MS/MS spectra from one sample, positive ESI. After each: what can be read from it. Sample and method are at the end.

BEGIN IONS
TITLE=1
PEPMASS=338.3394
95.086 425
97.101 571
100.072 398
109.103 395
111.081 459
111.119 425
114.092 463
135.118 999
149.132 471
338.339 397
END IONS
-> Composition C22H44NO+; not identified further. Class: Fatty Acyls. Retention time: 495 s.
Peaks:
95.086 = C7H11+
97.101 = C7H13+
111.081 = C7H11O+
114.092 = C6H12NO+
149.132 = C11H17+
338.339 = precursor

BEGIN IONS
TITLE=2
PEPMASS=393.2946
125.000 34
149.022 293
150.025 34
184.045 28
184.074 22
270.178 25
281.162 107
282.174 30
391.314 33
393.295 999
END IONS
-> Best ion formula, uncertain: C22H42NaO4+. A better scan would help confirm this. Retention time: 489 s.

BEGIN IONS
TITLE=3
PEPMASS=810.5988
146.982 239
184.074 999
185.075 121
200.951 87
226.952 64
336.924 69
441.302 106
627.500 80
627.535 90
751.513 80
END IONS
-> Likely the lipid PC 38:4 (C46H84NO8P, [M+H]+). Retention time: 511 s.
Peaks:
627.500 = C40H67O5+
627.535 = C41H71O4+

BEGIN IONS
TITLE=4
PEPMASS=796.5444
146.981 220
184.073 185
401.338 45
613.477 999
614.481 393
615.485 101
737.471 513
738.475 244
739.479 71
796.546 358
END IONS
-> A weak lead: PC 34:2;O, C42H80NO9P, [M+Na]+. Retention time: 481 s.
Peaks:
146.981 = C2H5NaO4P+
401.338 = C25H46NaO2+
737.471 = C39H71NaO9P+ (C3H9N lost)
796.546 = precursor

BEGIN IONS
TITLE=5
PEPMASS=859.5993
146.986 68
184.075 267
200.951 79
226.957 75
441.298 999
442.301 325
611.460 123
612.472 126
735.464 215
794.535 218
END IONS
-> Composition C52H84NaO8+; not identified further. A better scan would help confirm this. Retention time: 510 s.

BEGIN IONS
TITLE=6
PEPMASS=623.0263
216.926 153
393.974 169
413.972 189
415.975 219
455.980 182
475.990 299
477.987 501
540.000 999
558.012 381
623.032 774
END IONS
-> Likely inorganic or metal-containing ion. A better scan would help confirm this. Retention time: 519 s.

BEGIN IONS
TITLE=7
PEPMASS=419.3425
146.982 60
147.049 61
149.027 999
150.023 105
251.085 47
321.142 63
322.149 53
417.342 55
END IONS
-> Formula candidates: C29H43N2+ (36% of fragment height). Retention time: 519 s.

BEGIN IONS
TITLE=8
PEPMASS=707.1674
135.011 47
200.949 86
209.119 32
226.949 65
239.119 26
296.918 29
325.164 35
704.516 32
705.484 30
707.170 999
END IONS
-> Likely siloxane background ion. A better scan would help confirm this. Retention time: 513 s.

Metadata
Source given for the study: animalia
Mass spectrometer: maXis
Preparation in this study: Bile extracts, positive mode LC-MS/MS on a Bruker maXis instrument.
Method: positive mode LC-MS/MS, maXis
Material: bile
Data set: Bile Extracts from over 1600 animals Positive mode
Tags: Bile Acids, Animals, Bile Salts
